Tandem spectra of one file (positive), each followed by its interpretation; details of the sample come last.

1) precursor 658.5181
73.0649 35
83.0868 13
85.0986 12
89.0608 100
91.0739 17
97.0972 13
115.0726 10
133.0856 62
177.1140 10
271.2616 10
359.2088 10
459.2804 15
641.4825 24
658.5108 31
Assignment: Ion formula probably C33H72NO11+. A better scan would help confirm this. RT 201 s.

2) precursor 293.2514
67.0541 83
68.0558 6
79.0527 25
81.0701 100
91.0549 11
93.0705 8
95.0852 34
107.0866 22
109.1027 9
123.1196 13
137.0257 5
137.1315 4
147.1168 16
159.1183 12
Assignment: Likely the lipid FA 18:3 methyl ester (C19H32O2, [M+H]+). Confidence 0.71. RT 206 s.
Peak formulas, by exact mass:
67.0541 C5H7+
81.0701 C6H9+
91.0549 C7H7+
93.0705 C7H9+
95.0852 C7H11+
137.1315 C10H17+
147.1168 C11H15+

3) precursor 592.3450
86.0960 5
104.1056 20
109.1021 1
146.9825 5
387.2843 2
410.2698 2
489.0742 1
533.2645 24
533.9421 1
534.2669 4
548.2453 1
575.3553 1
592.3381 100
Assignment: A weak lead: LPC 22:5, C30H52NO7P, [M+Na]+. Confidence 0.56. RT 208 s.
Peak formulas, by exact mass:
86.0960 C5H12N+
109.1021 C8H13+
146.9825 C2H5NaO4P+
387.2843 C23H40NaO3+
533.2645 C27H43NaO7P+
592.3381 C30H52NNaO7P+ precursor

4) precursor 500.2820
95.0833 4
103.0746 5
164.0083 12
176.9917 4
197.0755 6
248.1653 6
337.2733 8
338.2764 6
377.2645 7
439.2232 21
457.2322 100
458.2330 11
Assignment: A weak lead: LPE 18:2, C23H44NO7P, [M+Na]+. A better scan would help confirm this. Confidence 0.54. RT 210 s.
Peak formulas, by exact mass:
103.0746 C5H11O2+
164.0083 C2H8NNaO4P+
176.9917 C3H7NaO5P+
248.1653 C15H22NO2+
337.2733 C21H37O3+
377.2645 C21H38NaO4+
439.2232 C21H37NaO6P+
457.2322 C21H39NaO7P+

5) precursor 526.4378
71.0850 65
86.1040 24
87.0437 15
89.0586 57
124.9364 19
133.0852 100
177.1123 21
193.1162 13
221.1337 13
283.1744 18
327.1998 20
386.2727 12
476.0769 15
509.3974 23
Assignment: C27H60NO8+; most likely C27H56O8 as [M+NH4]+. No structure assigned. Class: Organooxygen compounds. A better scan would help confirm this. Confidence 0.85. RT 210 s.
Ranked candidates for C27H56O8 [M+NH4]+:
CCCCCCCCCCCCCOCCOCCOCCOCCOCCOCCOCCO: 18%
CC(C)CCCCCCCCCCOCCOCCOCCOCCOCCOCCOCCO: 13%
not listed: 69%
Peak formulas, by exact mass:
71.0850 C5H11+
87.0437 C4H7O2+
283.1744 C12H27O7+
327.1998 C14H31O8+

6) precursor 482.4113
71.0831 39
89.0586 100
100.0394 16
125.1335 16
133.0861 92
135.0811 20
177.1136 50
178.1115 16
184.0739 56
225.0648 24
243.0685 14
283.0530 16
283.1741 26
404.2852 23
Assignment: Fragments with one fitting formula: 135.0811 C9H11O+, 133.0861 C6H13O3+, 100.0394 C4H6NO2+, 89.0586 C4H9O2+. Often a marker: 133.0861 (polyethylene glycol unit), 89.0586 (polyethylene glycol unit); isomers are possible. RT 211 s.

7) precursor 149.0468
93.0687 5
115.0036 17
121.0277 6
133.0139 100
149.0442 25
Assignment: Tentative formulas, best first: C6H5N4O+ 0.77. Top candidate: [M+H]+ of C6H4N4O. RT 212 s.

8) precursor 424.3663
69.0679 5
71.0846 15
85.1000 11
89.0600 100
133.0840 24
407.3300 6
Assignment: [M+NH4]+ of C22H46O6; a weak lead is Laureth-5, CCCCCCCCCCCCOCCOCCOCCOCCOCCO or something close to it. Class: Organooxygen compounds. Confidence 0.67. RT 214 s.
Ranked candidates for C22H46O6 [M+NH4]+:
Laureth-5, CCCCCCCCCCCCOCCOCCOCCOCCOCCO: 67%
CCCCCC(C)CCCCCOCCOCCOCCOCCOCCO: 7%
CCCCCCCCC(C)CCOCCOCCOCCOCCOCCO: 6%
CCCCCCC(C)CCCCOCCOCCOCCOCCOCCO: 3%
not listed: 17%
Peak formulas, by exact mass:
71.0846 C5H11+
85.1000 C6H13+

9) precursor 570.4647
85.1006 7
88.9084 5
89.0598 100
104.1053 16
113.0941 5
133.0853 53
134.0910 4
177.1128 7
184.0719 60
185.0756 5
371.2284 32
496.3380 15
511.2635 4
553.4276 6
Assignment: Fragments with one fitting formula: 89.0598 C4H9O2+, 85.1006 C6H13+. Often a marker: 89.0598 (polyethylene glycol unit); isomers are possible. RT 216 s.

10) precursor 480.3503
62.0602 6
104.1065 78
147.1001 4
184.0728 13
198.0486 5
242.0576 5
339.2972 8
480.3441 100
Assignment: Ion formula probably C24H51NO6P+. Class: Glycerophospholipids. Confidence 0.89. RT 218 s.
Peak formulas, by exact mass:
62.0602 C2H8NO+
104.1065 C5H14NO+
184.0728 C5H15NO4P+
480.3441 C24H51NO6P+ precursor

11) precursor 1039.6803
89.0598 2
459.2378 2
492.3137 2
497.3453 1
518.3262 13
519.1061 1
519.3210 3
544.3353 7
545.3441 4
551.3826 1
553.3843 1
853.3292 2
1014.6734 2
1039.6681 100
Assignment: A weak lead: LPC 18:2, C26H50NO7P, [2M+H]+. Another ion of the same compound would help confirm this. Confidence 0.54. RT 219 s.

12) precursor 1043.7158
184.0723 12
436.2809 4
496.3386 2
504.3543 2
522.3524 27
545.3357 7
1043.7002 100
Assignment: The ion is C52H105N2O14P2+. Another ion of the same compound would help confirm this. RT 223 s.

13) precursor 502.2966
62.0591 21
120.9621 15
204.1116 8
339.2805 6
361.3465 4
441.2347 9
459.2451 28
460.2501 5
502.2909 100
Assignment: A weak lead: LPE 18:1, C23H46NO7P, [M+Na]+. Confidence 0.63. RT 227 s.
Peak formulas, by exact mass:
62.0591 C2H8NO+
441.2347 C21H39NaO6P+
459.2451 C21H41NaO7P+
502.2909 C23H46NNaO7P+ precursor

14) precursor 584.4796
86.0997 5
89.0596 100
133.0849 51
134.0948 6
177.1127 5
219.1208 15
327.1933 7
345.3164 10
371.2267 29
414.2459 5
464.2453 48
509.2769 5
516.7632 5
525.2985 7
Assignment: Ion formula probably C30H66NO9+. A better scan would help confirm this. Confidence 0.70. RT 229 s.
Ranked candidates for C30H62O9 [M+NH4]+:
CCCCCCCCCCCCCCOCCOCCOCCOCCOCCOCCOCCOCCO: 26%
not listed: 74%
Peak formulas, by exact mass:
89.0596 C4H9O2+
133.0849 C6H13O3+
177.1127 C8H17O4+
371.2267 C16H35O9+

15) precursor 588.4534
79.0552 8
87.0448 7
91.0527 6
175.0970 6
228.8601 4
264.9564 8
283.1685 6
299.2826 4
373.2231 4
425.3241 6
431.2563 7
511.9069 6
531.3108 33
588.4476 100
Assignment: Ion formula probably C32H62NO8+. A better scan would help confirm this. RT 231 s.

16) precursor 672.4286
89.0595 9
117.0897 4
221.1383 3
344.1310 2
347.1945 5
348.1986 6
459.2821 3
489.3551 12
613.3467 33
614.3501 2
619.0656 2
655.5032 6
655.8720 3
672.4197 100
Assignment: Likely the lipid PC 25:1;O (C33H64NO9P, [M+Na]+). A better scan would help confirm this. Confidence 0.73. RT 232 s.
Peak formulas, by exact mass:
347.1945 C15H33NaO5P+
613.3467 C30H55NaO9P+
672.4197 C33H64NNaO9P+ precursor

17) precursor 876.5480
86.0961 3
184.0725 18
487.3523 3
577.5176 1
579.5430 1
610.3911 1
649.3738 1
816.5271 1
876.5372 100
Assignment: C48H79NO11P+; most likely C48H78NO11P as [M+H]+. No structure assigned. Class: Glycerophospholipids. Confidence 0.70. RT 233 s.
Peak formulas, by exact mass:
86.0961 C5H12N+
184.0725 C5H15NO4P+
487.3523 C27H52O5P+
577.5176 C37H69O4+
876.5372 C48H79NO11P+ precursor

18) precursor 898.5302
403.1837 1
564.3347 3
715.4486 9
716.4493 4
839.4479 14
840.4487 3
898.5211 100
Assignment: C48H78NNaO11P+; most likely C48H78NO11P as [M+Na]+. No structure assigned. Class: Glycerophospholipids. Confidence 0.86. RT 235 s.
Peak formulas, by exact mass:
839.4479 C45H69NaO11P+
898.5211 C48H78NNaO11P+ precursor

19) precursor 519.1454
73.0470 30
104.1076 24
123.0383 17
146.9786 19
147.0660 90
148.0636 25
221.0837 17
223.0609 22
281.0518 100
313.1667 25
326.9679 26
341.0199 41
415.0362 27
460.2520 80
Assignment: Likely siloxane background ion. Confidence 0.95. RT 238 s.

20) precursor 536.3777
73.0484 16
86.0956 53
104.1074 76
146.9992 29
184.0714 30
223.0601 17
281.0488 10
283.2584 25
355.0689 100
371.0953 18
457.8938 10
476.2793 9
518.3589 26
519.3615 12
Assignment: Ion formula probably C27H55NO7P+. RT 239 s.

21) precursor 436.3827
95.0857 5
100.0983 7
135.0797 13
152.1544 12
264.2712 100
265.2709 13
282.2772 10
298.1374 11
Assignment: Ion formula probably C27H50NO3+. A better scan would help confirm this. Some main peaks are unassigned, so the spectrum may be mixed. RT 240 s.

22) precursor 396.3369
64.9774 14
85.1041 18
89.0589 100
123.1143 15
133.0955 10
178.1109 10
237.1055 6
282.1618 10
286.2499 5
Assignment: [M+NH4]+ of C20H42O6; a weak lead is 2-[2-[2-[2-(2-decoxyethoxy)ethoxy]ethoxy]ethoxy]ethanol, CCCCCCCCCCOCCOCCOCCOCCOCCO or something close to it. Class: Organooxygen compounds. A better scan would help confirm this. Confidence 0.52. RT 240 s.
Ranked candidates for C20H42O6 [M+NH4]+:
2-[2-[2-[2-(2-decoxyethoxy)ethoxy]ethoxy]ethoxy]ethanol, CCCCCCCCCCOCCOCCOCCOCCOCCO: 52%
CCCCC(C)CCCCOCCOCCOCCOCCOCCO: 6%
CCCCCC(CCC)COCCOCCOCCOCCOCCO: 4%
not listed: 38%
Peak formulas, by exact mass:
89.0589 C4H9O2+

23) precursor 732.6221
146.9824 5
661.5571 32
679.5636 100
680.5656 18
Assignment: Ion formula probably C45H82NO6+. A better scan would help confirm this. Confidence 0.73. RT 244 s.
Peak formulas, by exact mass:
661.5571 C45H73O3+
679.5636 C45H75O4+

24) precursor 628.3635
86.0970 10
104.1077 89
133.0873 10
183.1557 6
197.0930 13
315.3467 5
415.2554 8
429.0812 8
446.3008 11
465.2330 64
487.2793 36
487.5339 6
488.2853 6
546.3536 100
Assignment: Fragments with one fitting formula: 104.1077 C5H14NO+, 86.0970 C5H12N+. Often a marker: 104.1077 (choline); isomers are possible. RT 252 s.

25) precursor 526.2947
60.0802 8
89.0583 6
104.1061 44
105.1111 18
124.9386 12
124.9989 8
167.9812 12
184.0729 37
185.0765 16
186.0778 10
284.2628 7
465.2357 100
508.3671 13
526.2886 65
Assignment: Fragments with one fitting formula: 104.1061 C5H14NO+, 60.0802 C3H10N+. Often a marker: 104.1061 (choline); isomers are possible. RT 255 s.

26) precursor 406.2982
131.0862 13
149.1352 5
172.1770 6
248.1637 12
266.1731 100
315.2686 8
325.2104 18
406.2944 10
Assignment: Tentative formulas, best first: C24H40NO4+ 0.70. Top candidate: [M+H]+ of C24H39NO4. If C24H40NO4+: main product ions: 315.2686 C22H35O+, 266.1731 C15H24NO3+, 248.1637 C15H22NO2+, 131.0862 C10H11+. RT 258 s.

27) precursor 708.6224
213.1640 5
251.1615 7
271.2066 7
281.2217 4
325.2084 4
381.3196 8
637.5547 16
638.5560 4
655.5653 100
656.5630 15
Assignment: C43H82NO6+; most likely C43H78O6 as [M+NH4]+. No structure assigned. Class: Steroids and steroid derivatives. Confidence 0.76. RT 262 s.
Ranked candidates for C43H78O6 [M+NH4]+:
CC(CCC(=O)OCCCCCCCCCCCCCCCCCCCO)C1CCC2C3C(O)CC4CC(O)CCC4(C)C3CC(O)C12C (in silico): 13%
CCCCCCCCCCCCCCCC(=O)OCC(C)C(O)CCC(C)C1CCC2C3C(O)CC4CC(O)CCC4(C)C3CC(O)C12C (in silico): 3%
not listed: 84%
Peak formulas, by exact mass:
213.1640 C16H21+
271.2066 C19H27O+
637.5547 C43H73O3+
655.5653 C43H75O4+
656.5630 C42H74NO4+

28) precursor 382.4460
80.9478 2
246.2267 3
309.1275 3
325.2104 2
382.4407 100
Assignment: Ion formula probably C26H56N+. A better scan would help confirm this. RT 266 s.

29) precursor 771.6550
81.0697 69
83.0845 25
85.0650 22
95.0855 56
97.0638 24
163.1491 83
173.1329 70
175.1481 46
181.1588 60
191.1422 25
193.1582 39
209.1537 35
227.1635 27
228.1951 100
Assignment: Fragments with one fitting formula: 173.1329 C13H17+, 95.0855 C7H11+, 85.0650 C5H9O+, 83.0845 C6H11+, 81.0697 C6H9+. RT 269 s.

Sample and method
Instrument: 6560 Q-TOF LC/MS
Preparation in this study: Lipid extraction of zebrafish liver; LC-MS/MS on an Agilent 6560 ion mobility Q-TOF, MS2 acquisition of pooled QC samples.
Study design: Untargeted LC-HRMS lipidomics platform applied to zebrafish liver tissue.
Run type: pooled QC
Study: Lipidomics of zebrafish liver tissues
